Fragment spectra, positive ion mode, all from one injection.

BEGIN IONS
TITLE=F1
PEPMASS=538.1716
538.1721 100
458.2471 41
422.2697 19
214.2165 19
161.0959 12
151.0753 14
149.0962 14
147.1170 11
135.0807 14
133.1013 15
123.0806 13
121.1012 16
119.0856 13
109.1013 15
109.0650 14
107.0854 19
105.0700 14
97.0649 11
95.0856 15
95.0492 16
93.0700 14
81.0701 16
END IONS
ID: Small ions: 161.0959 C11H13O+, 149.0962 C10H13O+, 147.1170 C11H15+, 135.0807 C9H11O+, 133.1013 C10H13+, 123.0806 C8H11O+, 121.1012 C9H13+, 119.0856 C9H11+, 109.1013 C8H13+, 109.0650 C7H9O+, 107.0854 C8H11+, 105.0700 C8H9+, 97.0649 C6H9O+, 95.0856 C7H11+, 95.0492 C6H7O+, 93.0700 C7H9+, 81.0701 C6H9+. RT 8.2 min.

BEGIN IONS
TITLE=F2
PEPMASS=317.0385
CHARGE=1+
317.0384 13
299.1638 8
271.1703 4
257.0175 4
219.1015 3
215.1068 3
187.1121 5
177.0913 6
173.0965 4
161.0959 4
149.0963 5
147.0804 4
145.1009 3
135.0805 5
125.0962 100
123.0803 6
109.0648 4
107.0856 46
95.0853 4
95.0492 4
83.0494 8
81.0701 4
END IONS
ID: C13H18BrO4+; most likely C13H17BrO4 as [M+H]+. No structure assigned. RT 8.2 min.
Candidates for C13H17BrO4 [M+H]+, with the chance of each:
COC(=O)C(O)=C1C(=O)C2(C)CCC1C2(C)CBr, p=38%
COC(=O)C(=O)C1C(=O)C2(C)CCC1C2(C)CBr, p=16%
something else, p=46%
Peak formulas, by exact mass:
81.0701: C6H9+
83.0494: C5H7O+
95.0492: C6H7O+
107.0856: C8H11+
109.0648: C7H9O+
123.0803: C8H11O+
125.0962: C8H13O+
135.0805: C9H11O+
149.0963: C10H13O+
161.0959: C11H13O+
177.0913: C11H13O2+
187.1121: C13H15O+
317.0384: C13H18BrO4+ (precursor)

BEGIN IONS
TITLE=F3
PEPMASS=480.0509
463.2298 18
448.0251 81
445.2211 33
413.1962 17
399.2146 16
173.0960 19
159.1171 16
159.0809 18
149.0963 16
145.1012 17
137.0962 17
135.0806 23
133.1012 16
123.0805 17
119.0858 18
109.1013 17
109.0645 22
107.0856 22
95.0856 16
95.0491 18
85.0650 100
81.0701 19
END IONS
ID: Losses from the precursor: CH4O to 448.0251. Small ions: 159.1171 C12H15+, 149.0963 C10H13O+, 145.1012 C11H13+, 137.0962 C9H13O+, 135.0806 C9H11O+, 133.1012 C10H13+, 123.0805 C8H11O+, 119.0858 C9H11+, 109.1013 C8H13+, 109.0645 C7H9O+, 107.0856 C8H11+, 95.0856 C7H11+, 95.0491 C6H7O+, 85.0650 C5H9O+, 81.0701 C6H9+. RT 8.3 min.

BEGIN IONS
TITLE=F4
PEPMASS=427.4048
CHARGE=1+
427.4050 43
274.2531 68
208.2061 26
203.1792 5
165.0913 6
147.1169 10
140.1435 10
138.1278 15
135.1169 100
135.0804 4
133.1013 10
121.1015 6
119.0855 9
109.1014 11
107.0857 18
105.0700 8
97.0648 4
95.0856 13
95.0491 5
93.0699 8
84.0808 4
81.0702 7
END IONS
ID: C29H51N2+; most likely C29H50N2 as [M+H]+. No structure assigned. RT 8.3 min.
Peak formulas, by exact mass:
81.0702: C6H9+
84.0808: C5H10N+
93.0699: C7H9+
95.0856: C7H11+
105.0700: C8H9+
107.0857: C8H11+
109.1014: C8H13+
119.0855: C9H11+
121.1015: C9H13+
133.1013: C10H13+
135.1169: C10H15+
138.1278: C9H16N+
140.1435: C9H18N+
147.1169: C11H15+
203.1792: C15H23+
208.2061: C14H26N+
274.2531: C19H32N+
427.4050: C29H51N2+ (precursor)

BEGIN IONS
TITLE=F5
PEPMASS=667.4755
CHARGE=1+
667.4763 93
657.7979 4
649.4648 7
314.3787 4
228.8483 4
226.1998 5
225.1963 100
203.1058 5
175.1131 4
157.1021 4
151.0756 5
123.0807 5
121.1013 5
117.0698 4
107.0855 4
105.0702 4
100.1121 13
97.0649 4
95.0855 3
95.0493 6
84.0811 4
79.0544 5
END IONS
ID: Small ions: 123.0807 C8H11O+, 100.1121 C6H14N+, 95.0493 C6H7O+. RT 8.4 min.

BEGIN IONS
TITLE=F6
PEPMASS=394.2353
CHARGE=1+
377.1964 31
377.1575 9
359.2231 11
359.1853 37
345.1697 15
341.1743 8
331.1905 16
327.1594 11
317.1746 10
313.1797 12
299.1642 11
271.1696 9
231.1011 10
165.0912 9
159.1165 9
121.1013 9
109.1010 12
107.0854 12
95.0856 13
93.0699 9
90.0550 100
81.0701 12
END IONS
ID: Formula candidates: C18H37NO6P+ 0.16. Small ions: 165.0912 C10H13O2+, 159.1165 C12H15+, 121.1013 C9H13+, 109.1010 C8H13+, 107.0854 C8H11+, 95.0856 C7H11+, 93.0699 C7H9+, 90.0550 C3H8NO2+, 81.0701 C6H9+. RT 8.4 min.

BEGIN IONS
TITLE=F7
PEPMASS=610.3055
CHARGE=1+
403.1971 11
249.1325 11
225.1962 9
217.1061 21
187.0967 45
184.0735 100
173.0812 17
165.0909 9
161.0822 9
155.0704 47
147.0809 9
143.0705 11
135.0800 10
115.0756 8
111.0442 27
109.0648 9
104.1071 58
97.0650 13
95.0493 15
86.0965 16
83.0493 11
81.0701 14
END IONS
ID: Small ions: 173.0812 C8H13O4+, 161.0822 C8H9N4+, 155.0704 C8H11O3+, 143.0705 C7H11O3+, 115.0756 C6H11O2+, 111.0442 C6H7O2+, 109.0648 C7H9O+, 104.1071 C5H14NO+, 97.0650 C6H9O+, 95.0493 C6H7O+, 86.0965 C5H12N+, 83.0493 C5H7O+, 81.0701 C6H9+. RT 8.4 min.

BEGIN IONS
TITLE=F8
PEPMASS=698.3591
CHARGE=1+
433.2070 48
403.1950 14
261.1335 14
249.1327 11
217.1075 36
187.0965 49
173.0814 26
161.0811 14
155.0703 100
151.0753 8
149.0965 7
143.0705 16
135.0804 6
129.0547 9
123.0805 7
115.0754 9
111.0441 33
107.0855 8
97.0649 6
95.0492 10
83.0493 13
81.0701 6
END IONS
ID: C31H56NO16+; most likely C31H52O16 as [M+NH4]+. No structure assigned. Class: Carboxylic acids and derivatives. RT 8.5 min.
Peak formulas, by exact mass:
81.0701: C6H9+
83.0493: C5H7O+
95.0492: C6H7O+
97.0649: C6H9O+
107.0855: C8H11+
111.0441: C6H7O2+
115.0754: C6H11O2+
123.0805: C8H11O+
129.0547: C6H9O3+
135.0804: C9H11O+
143.0705: C7H11O3+
149.0965: C10H13O+
151.0753: C9H11O2+
155.0703: C8H11O3+
161.0811: C7H13O4+
173.0814: C8H13O4+
187.0965: C9H15O4+
217.1075: C10H17O5+
249.1327: C11H21O6+
261.1335: C12H21O6+
433.2070: C20H33O10+

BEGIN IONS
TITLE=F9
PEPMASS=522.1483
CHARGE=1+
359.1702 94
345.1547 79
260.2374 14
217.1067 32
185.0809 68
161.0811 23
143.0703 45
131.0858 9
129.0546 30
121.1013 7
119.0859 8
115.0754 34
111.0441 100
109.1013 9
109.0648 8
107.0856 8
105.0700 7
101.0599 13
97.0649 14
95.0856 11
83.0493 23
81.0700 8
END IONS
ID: Formula candidates: C19H29N3O12P+ 0.10. Small ions: 161.0811 C7H13O4+, 143.0703 C7H11O3+, 131.0858 C10H11+, 129.0546 C6H9O3+, 121.1013 C9H13+, 119.0859 C9H11+, 115.0754 C6H11O2+, 111.0441 C6H7O2+, 109.1013 C8H13+, 109.0648 C7H9O+, 107.0856 C8H11+, 105.0700 C8H9+, 101.0599 C5H9O2+, 97.0649 C6H9O+, 95.0856 C7H11+, 83.0493 C5H7O+, 81.0700 C6H9+. RT 8.6 min.

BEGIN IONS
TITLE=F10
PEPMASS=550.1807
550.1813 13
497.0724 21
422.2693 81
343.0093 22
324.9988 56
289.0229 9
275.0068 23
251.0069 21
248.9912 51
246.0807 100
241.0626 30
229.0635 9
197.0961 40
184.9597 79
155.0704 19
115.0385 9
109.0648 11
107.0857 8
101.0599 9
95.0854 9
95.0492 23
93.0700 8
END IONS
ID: Small ions: 155.0704 C8H11O3+, 109.0648 C7H9O+, 107.0857 C8H11+, 101.0599 C5H9O2+, 95.0854 C7H11+, 95.0492 C6H7O+, 93.0700 C7H9+. RT 8.6 min.

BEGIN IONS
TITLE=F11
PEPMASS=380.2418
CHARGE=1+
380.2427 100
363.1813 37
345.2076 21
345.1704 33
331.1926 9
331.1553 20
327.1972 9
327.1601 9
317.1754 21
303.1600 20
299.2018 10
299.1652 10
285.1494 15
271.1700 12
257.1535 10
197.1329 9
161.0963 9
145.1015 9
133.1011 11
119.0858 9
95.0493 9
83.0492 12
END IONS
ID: C21H34NO5+; most likely C21H30O5 as [M+NH4]+. No structure assigned. RT 8.6 min.
Peak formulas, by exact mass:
83.0492: C5H7O+
95.0493: C6H7O+
119.0858: C9H11+
133.1011: C10H13+
145.1015: C11H13+
161.0963: C11H13O+
197.1329: C15H17+
271.1700: C18H23O2+
285.1494: C18H21O3+
299.1652: C19H23O3+
303.1600: C18H23O4+
317.1754: C19H25O4+
380.2427: C21H34NO5+ (precursor)

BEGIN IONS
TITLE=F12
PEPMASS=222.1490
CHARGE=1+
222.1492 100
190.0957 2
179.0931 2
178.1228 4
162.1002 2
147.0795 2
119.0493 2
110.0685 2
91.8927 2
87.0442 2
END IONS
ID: Ion formula probably C13H20NO2+. RT 8.7 min.

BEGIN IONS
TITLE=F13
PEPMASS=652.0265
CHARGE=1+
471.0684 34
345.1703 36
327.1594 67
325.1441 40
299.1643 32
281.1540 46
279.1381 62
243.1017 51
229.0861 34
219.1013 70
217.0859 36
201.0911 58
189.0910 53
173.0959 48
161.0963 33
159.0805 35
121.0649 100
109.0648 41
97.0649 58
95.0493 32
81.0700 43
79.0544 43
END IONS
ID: Small ions: 173.0959 C12H13O+, 121.0649 C8H9O+, 109.0648 C7H9O+, 97.0649 C6H9O+, 95.0493 C6H7O+, 81.0700 C6H9+, 79.0544 C6H7+. RT 8.7 min.

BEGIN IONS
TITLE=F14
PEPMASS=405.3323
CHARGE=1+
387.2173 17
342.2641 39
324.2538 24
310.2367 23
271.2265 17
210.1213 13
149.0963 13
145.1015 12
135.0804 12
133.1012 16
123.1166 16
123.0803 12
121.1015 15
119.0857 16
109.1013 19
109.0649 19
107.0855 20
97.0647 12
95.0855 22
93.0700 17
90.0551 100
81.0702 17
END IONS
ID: Formula candidates: C21H45N2O5+ 0.49. Small ions: 149.0963 C10H13O+, 145.1015 C11H13+, 135.0804 C9H11O+, 133.1012 C10H13+, 123.1166 C9H15+, 123.0803 C8H11O+, 121.1015 C9H13+, 119.0857 C9H11+, 109.1013 C8H13+, 109.0649 C7H9O+, 107.0855 C8H11+, 97.0647 C6H9O+, 95.0855 C7H11+, 93.0700 C7H9+, 90.0551 C3H8NO2+, 81.0702 C6H9+. RT 8.7 min.

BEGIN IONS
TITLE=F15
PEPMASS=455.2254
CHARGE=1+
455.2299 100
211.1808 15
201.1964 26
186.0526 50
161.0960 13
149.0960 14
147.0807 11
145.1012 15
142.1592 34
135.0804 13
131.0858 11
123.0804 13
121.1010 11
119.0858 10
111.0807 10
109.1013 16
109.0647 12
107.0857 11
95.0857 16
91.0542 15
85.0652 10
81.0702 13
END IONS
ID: Small ions: 149.0960 C10H13O+, 145.1012 C11H13+, 142.1592 C9H20N+, 135.0804 C9H11O+, 131.0858 C10H11+, 123.0804 C8H11O+, 121.1010 C9H13+, 119.0858 C9H11+, 111.0807 C7H11O+, 109.1013 C8H13+, 109.0647 C7H9O+, 107.0857 C8H11+, 95.0857 C7H11+, 91.0542 C7H7+, 85.0652 C5H9O+, 81.0702 C6H9+. RT 8.8 min.

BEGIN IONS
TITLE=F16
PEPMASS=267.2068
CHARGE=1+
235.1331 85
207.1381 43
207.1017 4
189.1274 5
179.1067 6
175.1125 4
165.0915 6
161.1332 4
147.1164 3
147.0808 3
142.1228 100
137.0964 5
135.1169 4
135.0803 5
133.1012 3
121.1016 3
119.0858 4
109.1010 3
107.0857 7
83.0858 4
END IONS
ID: C15H27N2O2+; most likely C15H26N2O2 as [M+H]+. No structure assigned. RT 8.8 min.
Peak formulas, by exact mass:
83.0858: C6H11+
107.0857: C8H11+
135.0803: C9H11O+
135.1169: C10H15+
137.0964: C9H13O+
142.1228: C8H16NO+
161.1332: C12H17+
165.0915: C10H13O2+
179.1067: C11H15O2+
189.1274: C13H17O+
207.1381: C13H19O2+

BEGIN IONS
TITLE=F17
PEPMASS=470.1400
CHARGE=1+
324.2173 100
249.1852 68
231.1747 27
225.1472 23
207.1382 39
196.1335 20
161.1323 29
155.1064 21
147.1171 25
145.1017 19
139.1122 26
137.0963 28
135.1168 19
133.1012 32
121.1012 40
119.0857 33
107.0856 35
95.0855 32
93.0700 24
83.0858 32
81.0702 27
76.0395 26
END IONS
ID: Small ions: 161.1323 C12H17+, 155.1064 C9H15O2+, 147.1171 C11H15+, 145.1017 C11H13+, 139.1122 C9H15O+, 137.0963 C9H13O+, 135.1168 C10H15+, 133.1012 C10H13+, 121.1012 C9H13+, 119.0857 C9H11+, 107.0856 C8H11+, 95.0855 C7H11+, 93.0700 C7H9+, 83.0858 C6H11+, 81.0702 C6H9+, 76.0395 C2H6NO2+. RT 8.9 min.

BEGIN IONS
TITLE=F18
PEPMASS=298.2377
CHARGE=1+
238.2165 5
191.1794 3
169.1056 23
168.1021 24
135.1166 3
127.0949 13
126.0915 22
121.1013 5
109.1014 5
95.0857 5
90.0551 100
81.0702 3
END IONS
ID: Tentatively the lipid FA 14:1 amide of alanine (C17H31NO3, [M+H]+). RT 9.0 min.
Peak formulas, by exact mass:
90.0551: C3H8NO2+
95.0857: C7H11+
109.1014: C8H13+
121.1013: C9H13+
126.0915: C7H12NO+
168.1021: C9H14NO2+
238.2165: C15H28NO+

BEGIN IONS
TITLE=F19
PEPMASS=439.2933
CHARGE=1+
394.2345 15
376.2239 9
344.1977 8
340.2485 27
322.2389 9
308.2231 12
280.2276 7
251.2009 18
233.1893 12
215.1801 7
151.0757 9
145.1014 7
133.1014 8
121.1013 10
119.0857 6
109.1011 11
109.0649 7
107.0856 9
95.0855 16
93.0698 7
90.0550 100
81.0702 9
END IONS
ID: Losses from the precursor: C2H7N to 394.2345. Small ions: 151.0757 C9H11O2+, 145.1014 C11H13+, 133.1014 C10H13+, 121.1013 C9H13+, 119.0857 C9H11+, 109.1011 C8H13+, 109.0649 C7H9O+, 107.0856 C8H11+, 95.0855 C7H11+, 93.0698 C7H9+, 90.0550 C3H8NO2+, 81.0702 C6H9+. RT 9.0 min.

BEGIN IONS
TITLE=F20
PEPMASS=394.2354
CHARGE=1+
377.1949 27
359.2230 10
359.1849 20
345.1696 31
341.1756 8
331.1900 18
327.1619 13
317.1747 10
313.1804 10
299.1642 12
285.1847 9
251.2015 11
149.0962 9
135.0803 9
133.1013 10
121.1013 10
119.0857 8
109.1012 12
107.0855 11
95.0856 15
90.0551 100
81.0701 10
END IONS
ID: Formula candidates: C18H37NO6P+ 0.09. Small ions: 149.0962 C10H13O+, 135.0803 C9H11O+, 133.1013 C10H13+, 121.1013 C9H13+, 119.0857 C9H11+, 109.1012 C8H13+, 107.0855 C8H11+, 95.0856 C7H11+, 90.0551 C3H8NO2+, 81.0701 C6H9+. RT 9.0 min.

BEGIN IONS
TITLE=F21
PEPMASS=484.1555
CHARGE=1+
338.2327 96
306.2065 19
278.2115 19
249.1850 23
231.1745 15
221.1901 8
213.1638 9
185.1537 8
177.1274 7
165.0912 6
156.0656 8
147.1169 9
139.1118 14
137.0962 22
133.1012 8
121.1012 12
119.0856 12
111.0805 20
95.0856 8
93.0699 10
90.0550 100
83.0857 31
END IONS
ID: Small ions: 165.0912 C10H13O2+, 156.0656 C7H10NO3+, 147.1169 C11H15+, 139.1118 C9H15O+, 137.0962 C9H13O+, 133.1012 C10H13+, 121.1012 C9H13+, 119.0856 C9H11+, 111.0805 C7H11O+, 95.0856 C7H11+, 93.0699 C7H9+, 90.0550 C3H8NO2+, 83.0857 C6H11+. RT 9.6 min.

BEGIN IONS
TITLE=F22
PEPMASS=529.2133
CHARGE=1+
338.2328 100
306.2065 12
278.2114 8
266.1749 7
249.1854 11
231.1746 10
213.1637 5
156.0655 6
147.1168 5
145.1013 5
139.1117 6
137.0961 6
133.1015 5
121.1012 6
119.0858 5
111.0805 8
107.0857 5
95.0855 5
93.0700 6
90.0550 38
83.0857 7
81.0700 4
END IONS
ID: Small ions: 156.0655 C7H10NO3+, 139.1117 C9H15O+, 137.0961 C9H13O+, 133.1015 C10H13+, 121.1012 C9H13+, 119.0858 C9H11+, 111.0805 C7H11O+, 93.0700 C7H9+, 90.0550 C3H8NO2+, 83.0857 C6H11+. RT 9.6 min.

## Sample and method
Source given for the study: Ocean Environmental Samples
Acquired on: Q Exactive
Method: Q Exactive LC-MS
Dataset: 220420 PlumesBlooms EnvMetabOrbi
Tags: Ocean
